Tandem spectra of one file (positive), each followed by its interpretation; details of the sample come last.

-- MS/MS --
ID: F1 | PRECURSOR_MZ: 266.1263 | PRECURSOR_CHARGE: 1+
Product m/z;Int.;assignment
51.0225;34;C4H3+
57.0673;4;
65.0378;100;C5H5+
66.0411;9;
77.0374;53;C6H5+
78.0453;4;
90.0422;6;
92.0476;25;C6H6N+
93.0530;5;
115.0546;4;
140.0474;10;C10H6N+
166.0491;7;
167.0659;5;
173.0425;3;
193.0682;6;
205.0768;3;
Assignment: Ion C16H16N3O+, likely [M+H]+ of C16H15N3O; structure open. (p = 0.73). Elutes at 71 s.

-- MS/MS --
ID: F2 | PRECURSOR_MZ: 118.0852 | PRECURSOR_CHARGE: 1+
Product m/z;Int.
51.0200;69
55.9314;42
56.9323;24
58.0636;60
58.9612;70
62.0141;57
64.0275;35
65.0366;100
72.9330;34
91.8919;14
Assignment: Composition C5H12NO2+; not identified further. This scan alone may not settle the call. Much of the strong signal is not assigned to this ion. Elutes at 73 s.

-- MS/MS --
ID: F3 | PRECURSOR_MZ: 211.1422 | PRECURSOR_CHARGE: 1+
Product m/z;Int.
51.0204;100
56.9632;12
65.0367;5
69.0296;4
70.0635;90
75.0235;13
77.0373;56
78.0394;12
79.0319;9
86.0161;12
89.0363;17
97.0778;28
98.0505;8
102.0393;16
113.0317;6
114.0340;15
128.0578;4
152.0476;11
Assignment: Composition C11H19N2O2+; not identified further. This scan alone may not settle the call. Much of the strong signal is not assigned to this ion. Elutes at 73 s.

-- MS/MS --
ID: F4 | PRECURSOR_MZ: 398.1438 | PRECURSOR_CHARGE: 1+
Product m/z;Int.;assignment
57.0310;25;
57.0702;14;C4H9+
67.0530;16;C5H7+
74.0052;15;C2H4NS+
83.0816;8;
92.0238;16;C4H2N3+
94.0623;26;
108.0395;32;
109.0485;13;C3H9O4+
110.0541;11;
122.0954;11;C8H12N+
127.0512;22;C5H7N2O2+
131.0568;4;
134.0428;100;
135.0491;5;
140.0122;12;
144.0785;13;
147.0707;5;
150.0036;17;
156.0563;12;
165.0180;18;C8H5O4+
166.0113;13;
167.0203;22;C5H3N4O3+
171.0701;13;
182.0507;49;
182.0909;10;C8H12N3O2+
183.0483;9;C9H11O2S+
190.0328;13;
205.0340;15;C8H5N4O3+
207.7993;11;
215.0368;8;
233.0736;4;C12H13N2OS+
247.0813;10;C11H11N4O3+
291.0978;9;
304.7706;4;
306.0931;14;
Assignment: Ion formula probably C16H24N5O5S+. This scan alone may not settle the call. (p = 0.67). Elutes at 74 s.
Ranked candidates for C16H23N5O5S [M+H]+: 2-Methylthioribosyl-trans-zeatin, CSc1nc(NCC=C(C)CO)c2ncn(C3OC(CO)C(O)C3O)c2n1: 0.09; C=C(C)CC(O)Nc1nc(SC)nc2c1ncn2C1OC(CO)C(O)C1O: 0.03; none of these: 0.88

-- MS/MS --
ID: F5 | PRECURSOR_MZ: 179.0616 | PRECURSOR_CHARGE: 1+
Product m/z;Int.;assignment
50.0163;8;
51.0230;5;C4H3+
52.0186;17;C3H2N+
52.0281;31;
53.0101;7;
55.0251;4;
57.9861;10;
58.9979;13;
60.9848;5;
62.9308;3;
63.0227;14;C5H3+
65.0380;23;C5H5+
66.0432;19;
68.9791;100;C3HS+
69.9851;43;
70.9939;3;
75.0205;6;
77.0376;37;C6H5+
81.9847;20;
87.0232;11;
90.0391;19;
91.0424;9;
93.0408;3;
94.9946;65;C5H3S+ loss of C4H8N2
96.0020;26;
104.0530;5;
106.9905;7;
108.0023;51;
109.0048;22;
109.0567;5;
123.0140;5;
135.0159;10;
136.0154;8;
Assignment: [M+H]+ of C9H10N2S; best candidate, uncertain: N,N-dimethyl-1,3-benzothiazol-2-amine, CN(C)c1nc2ccccc2s1. (p = 0.60). Elutes at 75 s.
Ranked candidates for C9H10N2S [M+H]+: N,N-dimethyl-1,3-benzothiazol-2-amine, CN(C)c1nc2ccccc2s1: 0.60; none of these: 0.40

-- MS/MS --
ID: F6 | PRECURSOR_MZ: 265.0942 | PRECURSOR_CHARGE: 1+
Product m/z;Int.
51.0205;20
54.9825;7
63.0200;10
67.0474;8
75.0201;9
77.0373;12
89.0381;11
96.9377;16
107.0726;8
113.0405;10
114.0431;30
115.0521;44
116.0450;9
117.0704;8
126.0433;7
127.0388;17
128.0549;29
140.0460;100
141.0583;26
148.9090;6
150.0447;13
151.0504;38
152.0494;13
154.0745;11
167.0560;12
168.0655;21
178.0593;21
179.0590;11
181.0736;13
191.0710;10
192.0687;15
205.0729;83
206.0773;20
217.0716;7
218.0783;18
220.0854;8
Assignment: Composition C16H13N2O2+; not identified further. This scan alone may not settle the call. Much of the strong signal is not assigned to this ion. Elutes at 77 s.

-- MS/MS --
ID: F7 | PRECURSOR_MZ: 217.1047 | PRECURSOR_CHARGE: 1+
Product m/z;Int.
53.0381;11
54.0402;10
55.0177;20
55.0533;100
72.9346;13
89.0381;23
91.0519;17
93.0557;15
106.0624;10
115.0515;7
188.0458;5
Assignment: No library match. Ranked ion formulas (unconfirmed): C10H17O5+ (64% of fragment height). Neutral losses: C6H10O5 to 55.0533. Fragments with one fitting formula: 55.0533 C4H7+. Elutes at 78 s.

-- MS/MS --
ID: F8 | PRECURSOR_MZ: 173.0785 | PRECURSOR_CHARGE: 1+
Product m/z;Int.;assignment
51.0211;43;C4H3+
53.0372;7;C4H5+
54.0368;12;
62.0126;4;
63.0216;40;C5H3+
64.0300;11;
65.0377;7;C5H5+
74.0099;20;
77.0370;100;C6H5+ loss of C2H8O4
87.0197;17;
89.0378;91;C7H5+ loss of CH8O4
90.0445;45;
104.0546;31;
115.0518;43;
116.0496;30;
117.0558;11;
129.0576;5;
143.0696;26;C7H11O3+ loss of CH2O
Assignment: Ion formula probably C8H13O4+. This scan alone may not settle the call. (p = 0.72). Elutes at 79 s.
Ranked candidates for C8H12O4 [M+H]+: 1,4-Cyclohexanedicarboxylic acid, O=C(O)C1CCC(C(=O)O)CC1: 0.16; O=C1CC2C(CC(O)C2CO)O1: 0.03; none of these: 0.81

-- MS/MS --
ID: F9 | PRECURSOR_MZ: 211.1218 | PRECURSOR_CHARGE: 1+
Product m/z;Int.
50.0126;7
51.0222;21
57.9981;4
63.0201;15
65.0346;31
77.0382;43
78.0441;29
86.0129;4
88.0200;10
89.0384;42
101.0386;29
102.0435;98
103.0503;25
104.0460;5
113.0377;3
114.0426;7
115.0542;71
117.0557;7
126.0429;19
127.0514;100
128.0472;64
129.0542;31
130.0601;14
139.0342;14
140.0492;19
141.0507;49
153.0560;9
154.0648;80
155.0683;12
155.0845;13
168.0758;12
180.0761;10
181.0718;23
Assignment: Ion formula probably C14H15N2+. This scan alone may not settle the call. Much of the strong signal is not assigned to this ion. Elutes at 79 s.

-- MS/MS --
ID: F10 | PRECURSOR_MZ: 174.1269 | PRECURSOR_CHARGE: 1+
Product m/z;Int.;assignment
51.0223;77;C4H3+
55.9291;6;
63.0216;20;C5H3+
64.0328;10;
65.0372;100;C5H5+
72.9359;11;
75.0190;13;
77.0372;91;C6H5+ loss of C6H11N
78.0288;14;
89.0384;52;C7H5+ loss of C5H11N
90.0426;11;
91.0541;59;C7H7+ loss of C5H9N
101.0383;3;
102.0433;22;
115.0035;10;
115.0510;79;
116.0575;35;
117.0559;14;
127.8823;7;
127.9405;4;
128.0578;14;
130.0695;15;
141.0580;8;
Assignment: Composition C12H16N+; not identified further. This scan alone may not settle the call. (p = 0.97). Elutes at 80 s.

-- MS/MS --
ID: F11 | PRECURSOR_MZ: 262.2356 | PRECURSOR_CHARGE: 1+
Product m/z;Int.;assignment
53.0416;10;
55.0409;43;
55.0500;18;
56.0487;25;C3H6N+
57.0677;29;
58.0617;14;
65.0376;8;C5H5+
66.0466;12;
67.0548;16;C5H7+
68.0481;40;C4H6N+
69.0520;10;
70.0649;100;C4H8N+
74.0592;5;C3H8NO+
77.0355;21;
82.0639;12;C5H8N+
91.0528;18;C7H7+
92.0489;12;
93.0639;10;
104.0464;12;
105.0670;5;
106.0622;15;
107.0696;15;C4H11O3+
108.0755;13;
115.0516;11;
116.0597;12;
131.0500;14;
134.0935;12;
140.0464;24;
141.0461;12;
178.0603;17;
184.1123;11;
192.0644;14;
196.9640;6;
220.0856;7;
221.9093;14;
252.1066;14;
Assignment: Ion C14H32NO3+, likely [M+H]+ of C14H31NO3; structure open. This scan alone may not settle the call. (p = 0.83). Elutes at 82 s.

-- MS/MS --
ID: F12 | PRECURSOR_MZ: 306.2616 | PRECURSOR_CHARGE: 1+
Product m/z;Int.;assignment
53.0361;16;
69.0497;12;
70.0634;100;C4H8N+
72.0760;3;
79.0533;26;C6H7+
101.0418;13;
117.0704;7;C9H9+
132.9342;10;
199.0960;17;
231.0724;6;
Assignment: Ion C16H36NO4+, likely [M+H]+ of C16H35NO4; structure open. This scan alone may not settle the call. (p = 0.74). Elutes at 85 s.
Ranked candidates for C16H35NO4 [M+H]+: 2-[2-[2-(2-hydroxyethoxy)ethyl-octylamino]ethoxy]ethanol, CCCCCCCCN(CCOCCO)CCOCCO: 0.14; none of these: 0.86

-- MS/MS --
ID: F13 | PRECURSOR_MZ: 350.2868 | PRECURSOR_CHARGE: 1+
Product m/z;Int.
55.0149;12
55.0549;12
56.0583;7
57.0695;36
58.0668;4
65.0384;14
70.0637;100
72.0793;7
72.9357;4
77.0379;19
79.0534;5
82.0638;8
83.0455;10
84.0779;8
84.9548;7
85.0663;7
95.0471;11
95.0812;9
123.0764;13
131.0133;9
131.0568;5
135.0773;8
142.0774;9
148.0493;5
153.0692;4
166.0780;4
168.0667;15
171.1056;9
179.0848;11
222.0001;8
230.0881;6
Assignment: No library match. Ranked ion formulas (unconfirmed): C18H40NO5+ (57% of fragment height); C22H40NS+ (57% of fragment height). Fragments with one fitting formula: 72.0793 C4H10N+, 70.0637 C4H8N+, 57.0695 C4H9+, 55.0549 C4H7+. Often a marker: 70.0637 (proline immonium); isomers are possible. Elutes at 87 s.

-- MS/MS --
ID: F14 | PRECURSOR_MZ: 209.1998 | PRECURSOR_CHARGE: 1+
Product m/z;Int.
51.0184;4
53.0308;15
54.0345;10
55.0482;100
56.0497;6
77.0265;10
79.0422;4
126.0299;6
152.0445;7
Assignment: Ion formula probably C13H25N2+. This scan alone may not settle the call. Much of the strong signal is not assigned to this ion. Elutes at 91 s.

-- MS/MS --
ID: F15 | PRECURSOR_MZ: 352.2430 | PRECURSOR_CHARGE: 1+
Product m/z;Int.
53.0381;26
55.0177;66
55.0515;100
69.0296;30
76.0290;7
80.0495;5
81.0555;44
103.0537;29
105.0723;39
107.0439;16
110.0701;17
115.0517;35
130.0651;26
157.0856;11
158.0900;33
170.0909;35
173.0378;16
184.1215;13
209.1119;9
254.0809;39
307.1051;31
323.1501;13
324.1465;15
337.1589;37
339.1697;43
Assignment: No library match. No formula scored well. Fragments with one fitting formula: 130.0651 C9H8N+, 55.0177 C3H3O+. Often a marker: 130.0651 (indole methylene); isomers are possible. Elutes at 93 s.

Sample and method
Source: Antarctic bacteria
Instrument: Agilent QTOF
Study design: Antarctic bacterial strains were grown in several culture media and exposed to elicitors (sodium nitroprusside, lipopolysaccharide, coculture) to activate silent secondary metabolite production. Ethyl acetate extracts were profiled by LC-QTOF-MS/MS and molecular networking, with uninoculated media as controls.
Sample metadata: treatment: sodium nitroprusside (SNP); medium: ISP4
Study: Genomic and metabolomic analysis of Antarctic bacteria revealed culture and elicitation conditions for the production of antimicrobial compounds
Tags: Metabolome, Antarctic, Bacteria
